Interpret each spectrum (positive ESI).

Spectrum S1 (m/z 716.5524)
184.073 24 C5H15NO4P+
480.344 1
575.501 10 C37H67O4+
601.543 1
716.559 100 C40H79NO7P+ (precursor)
Annotation?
Tentatively the lipid PC O-32:2 (C40H78NO7P, [M+H]+). tR 400 s.

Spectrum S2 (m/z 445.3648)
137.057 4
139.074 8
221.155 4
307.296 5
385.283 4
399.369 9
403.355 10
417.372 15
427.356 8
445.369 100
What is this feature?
Composition C29H49O3+; not identified further. This scan alone may not settle the call. tR 395 s.

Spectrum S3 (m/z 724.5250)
203.180 6 C15H23+
266.284 6 C18H36N+
269.227 5 C20H29+
279.269 7 C19H35O+
361.274 100 C23H37O3+
364.261 73
484.282 13 C25H43NO6P+
583.508 45 C39H67O3+
706.516 7 C41H73NO6P+
724.525 94 C41H75NO7P+ (precursor)
Identity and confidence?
Tentatively the lipid PE O-36:5 (C41H74NO7P, [M+H]+). tR 403 s.

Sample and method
Source: Homo sapiens
Study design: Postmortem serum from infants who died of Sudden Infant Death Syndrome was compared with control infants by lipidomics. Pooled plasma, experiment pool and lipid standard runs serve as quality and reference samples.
Clinical group: Sudden Infant Death Syndrome
Material: postmortem serum
Method: positive mode
Study: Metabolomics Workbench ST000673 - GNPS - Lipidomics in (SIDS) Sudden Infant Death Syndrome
